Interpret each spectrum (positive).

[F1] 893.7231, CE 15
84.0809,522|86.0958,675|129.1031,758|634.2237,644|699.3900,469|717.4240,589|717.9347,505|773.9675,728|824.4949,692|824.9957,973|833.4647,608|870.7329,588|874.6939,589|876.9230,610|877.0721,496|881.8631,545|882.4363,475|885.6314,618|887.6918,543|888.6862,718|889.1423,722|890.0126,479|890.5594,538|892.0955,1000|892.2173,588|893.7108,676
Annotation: Reads as multiply charged ion. This ion alone may not settle the call. The spectrum may be mixed. Observed at 453 s.

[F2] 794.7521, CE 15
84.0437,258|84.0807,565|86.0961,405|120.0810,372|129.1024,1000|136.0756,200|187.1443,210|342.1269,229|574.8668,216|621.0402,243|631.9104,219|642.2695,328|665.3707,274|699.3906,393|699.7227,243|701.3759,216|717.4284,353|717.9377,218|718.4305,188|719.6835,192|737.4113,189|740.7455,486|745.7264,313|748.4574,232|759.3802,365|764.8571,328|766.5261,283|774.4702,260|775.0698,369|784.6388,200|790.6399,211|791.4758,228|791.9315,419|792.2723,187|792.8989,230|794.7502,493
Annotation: No formula scored well. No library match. The spectrum may be mixed. Observed at 457 s.

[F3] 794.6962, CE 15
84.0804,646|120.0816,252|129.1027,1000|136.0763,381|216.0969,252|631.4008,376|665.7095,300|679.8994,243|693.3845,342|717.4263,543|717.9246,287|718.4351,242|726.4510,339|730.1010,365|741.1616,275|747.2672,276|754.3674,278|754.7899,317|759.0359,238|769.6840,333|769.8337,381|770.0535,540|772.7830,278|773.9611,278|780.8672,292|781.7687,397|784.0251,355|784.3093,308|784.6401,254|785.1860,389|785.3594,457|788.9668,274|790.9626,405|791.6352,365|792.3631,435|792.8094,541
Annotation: No formula scored well. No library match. The spectrum may be mixed. Observed at 459 s.

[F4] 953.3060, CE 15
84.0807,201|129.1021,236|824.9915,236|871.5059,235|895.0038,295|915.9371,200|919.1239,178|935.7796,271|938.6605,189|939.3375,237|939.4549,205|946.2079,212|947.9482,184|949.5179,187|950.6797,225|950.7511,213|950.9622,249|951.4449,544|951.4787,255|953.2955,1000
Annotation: Reads as multiply charged ion. This ion alone may not settle the call. The spectrum may be mixed. Observed at 460 s.

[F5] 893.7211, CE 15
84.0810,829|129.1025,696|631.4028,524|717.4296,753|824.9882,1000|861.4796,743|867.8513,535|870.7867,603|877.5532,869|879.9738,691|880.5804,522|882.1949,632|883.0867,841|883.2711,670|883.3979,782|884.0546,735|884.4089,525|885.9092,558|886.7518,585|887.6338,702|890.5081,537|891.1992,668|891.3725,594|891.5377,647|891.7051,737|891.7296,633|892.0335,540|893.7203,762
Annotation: Reads as multiply charged ion. This ion alone may not settle the call. The spectrum may be mixed. Observed at 461 s.

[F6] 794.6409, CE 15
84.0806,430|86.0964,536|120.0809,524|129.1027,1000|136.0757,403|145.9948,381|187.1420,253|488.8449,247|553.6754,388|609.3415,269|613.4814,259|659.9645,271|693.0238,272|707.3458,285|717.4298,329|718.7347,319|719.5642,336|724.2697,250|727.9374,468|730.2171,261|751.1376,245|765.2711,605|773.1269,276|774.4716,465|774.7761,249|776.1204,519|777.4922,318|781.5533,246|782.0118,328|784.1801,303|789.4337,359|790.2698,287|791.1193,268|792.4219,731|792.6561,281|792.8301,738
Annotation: No formula scored well. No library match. The spectrum may be mixed. Observed at 463 s.

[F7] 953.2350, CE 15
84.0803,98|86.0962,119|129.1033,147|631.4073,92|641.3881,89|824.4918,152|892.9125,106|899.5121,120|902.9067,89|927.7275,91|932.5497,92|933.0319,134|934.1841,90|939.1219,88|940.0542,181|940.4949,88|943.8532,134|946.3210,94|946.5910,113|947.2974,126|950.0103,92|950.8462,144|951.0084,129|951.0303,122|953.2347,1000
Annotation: Reads as multiply charged ion. This ion alone may not settle the call. The spectrum may be mixed. Observed at 463 s.

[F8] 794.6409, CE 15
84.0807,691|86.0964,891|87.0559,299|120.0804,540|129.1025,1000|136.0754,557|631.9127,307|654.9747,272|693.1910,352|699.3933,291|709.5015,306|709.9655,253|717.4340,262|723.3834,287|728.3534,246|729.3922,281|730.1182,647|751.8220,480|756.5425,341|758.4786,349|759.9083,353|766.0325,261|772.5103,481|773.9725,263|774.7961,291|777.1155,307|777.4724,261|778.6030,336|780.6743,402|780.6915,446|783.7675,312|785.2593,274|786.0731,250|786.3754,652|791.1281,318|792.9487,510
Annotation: No formula scored well. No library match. The spectrum may be mixed. Observed at 464 s.

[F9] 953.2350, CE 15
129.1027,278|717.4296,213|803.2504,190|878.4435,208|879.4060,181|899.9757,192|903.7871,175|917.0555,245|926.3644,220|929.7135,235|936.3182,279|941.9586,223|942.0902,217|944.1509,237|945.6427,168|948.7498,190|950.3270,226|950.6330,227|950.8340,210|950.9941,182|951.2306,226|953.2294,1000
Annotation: Reads as multiply charged ion. This ion alone may not settle the call. The spectrum may be mixed. Observed at 464 s.

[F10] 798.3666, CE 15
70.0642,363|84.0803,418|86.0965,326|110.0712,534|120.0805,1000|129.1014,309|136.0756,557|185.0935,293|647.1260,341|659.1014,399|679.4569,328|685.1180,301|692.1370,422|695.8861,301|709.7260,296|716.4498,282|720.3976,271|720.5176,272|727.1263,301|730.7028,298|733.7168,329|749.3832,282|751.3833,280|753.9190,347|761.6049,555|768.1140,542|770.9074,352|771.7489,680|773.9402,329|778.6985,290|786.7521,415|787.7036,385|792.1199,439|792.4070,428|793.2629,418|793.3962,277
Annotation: No formula scored well. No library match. The spectrum may be mixed. Observed at 465 s.

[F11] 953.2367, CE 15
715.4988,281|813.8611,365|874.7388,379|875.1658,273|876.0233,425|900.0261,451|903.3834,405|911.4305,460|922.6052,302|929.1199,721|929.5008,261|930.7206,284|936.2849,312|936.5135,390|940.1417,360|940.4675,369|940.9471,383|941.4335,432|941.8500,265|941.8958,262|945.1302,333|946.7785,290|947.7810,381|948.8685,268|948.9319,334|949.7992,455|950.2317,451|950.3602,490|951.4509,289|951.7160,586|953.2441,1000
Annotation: Reads as multiply charged ion. This ion alone may not settle the call. The spectrum may be mixed. Observed at 468 s.

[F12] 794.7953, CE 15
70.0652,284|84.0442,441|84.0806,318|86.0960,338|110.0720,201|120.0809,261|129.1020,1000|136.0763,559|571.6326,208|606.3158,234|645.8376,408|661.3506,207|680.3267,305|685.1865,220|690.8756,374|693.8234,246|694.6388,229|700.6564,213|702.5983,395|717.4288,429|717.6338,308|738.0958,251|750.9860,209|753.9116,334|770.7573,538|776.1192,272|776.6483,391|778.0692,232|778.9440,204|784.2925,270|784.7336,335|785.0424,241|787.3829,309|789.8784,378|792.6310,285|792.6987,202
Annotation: No formula scored well. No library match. The spectrum may be mixed. Observed at 471 s.

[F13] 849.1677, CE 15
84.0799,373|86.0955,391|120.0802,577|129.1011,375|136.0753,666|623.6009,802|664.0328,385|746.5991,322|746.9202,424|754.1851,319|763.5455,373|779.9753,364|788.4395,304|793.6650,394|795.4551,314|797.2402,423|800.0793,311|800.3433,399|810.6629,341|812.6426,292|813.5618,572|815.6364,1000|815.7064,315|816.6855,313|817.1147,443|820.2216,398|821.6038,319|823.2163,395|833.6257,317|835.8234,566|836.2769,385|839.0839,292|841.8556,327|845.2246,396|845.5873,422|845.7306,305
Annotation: Best ion formula, uncertain: C27H44N6O17P3S+. This ion alone may not settle the call. Much of the strong signal is not assigned to this ion. The spectrum may be mixed. Observed at 474 s.

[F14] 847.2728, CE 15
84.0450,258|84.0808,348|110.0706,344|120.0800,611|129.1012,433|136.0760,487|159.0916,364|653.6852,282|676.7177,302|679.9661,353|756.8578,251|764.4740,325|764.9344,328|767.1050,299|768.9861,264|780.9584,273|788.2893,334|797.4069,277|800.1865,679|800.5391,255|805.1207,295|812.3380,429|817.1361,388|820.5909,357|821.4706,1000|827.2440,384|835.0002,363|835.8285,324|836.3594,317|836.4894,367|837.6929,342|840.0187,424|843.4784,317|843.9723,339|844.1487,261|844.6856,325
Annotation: No formula scored well. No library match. The spectrum may be mixed. Observed at 478 s.

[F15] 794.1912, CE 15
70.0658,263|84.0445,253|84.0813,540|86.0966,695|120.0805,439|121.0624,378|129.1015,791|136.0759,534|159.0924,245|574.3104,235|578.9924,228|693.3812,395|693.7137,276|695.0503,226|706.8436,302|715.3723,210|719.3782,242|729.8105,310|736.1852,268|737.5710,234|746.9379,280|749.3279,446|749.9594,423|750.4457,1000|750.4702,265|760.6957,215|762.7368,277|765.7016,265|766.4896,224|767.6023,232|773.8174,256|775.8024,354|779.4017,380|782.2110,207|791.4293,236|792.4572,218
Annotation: No formula scored well. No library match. The spectrum may be mixed. Observed at 479 s.

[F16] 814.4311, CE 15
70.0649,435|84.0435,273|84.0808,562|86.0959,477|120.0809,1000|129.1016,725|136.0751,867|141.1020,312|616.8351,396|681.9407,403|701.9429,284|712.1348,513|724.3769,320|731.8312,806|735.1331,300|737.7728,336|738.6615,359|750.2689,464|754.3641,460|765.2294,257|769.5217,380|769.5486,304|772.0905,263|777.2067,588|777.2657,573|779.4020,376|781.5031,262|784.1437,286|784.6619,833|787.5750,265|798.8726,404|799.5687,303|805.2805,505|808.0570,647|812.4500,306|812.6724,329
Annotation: No formula scored well. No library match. The spectrum may be mixed. Observed at 480 s.

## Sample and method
MS platform: Waters SYNAPT G2-S
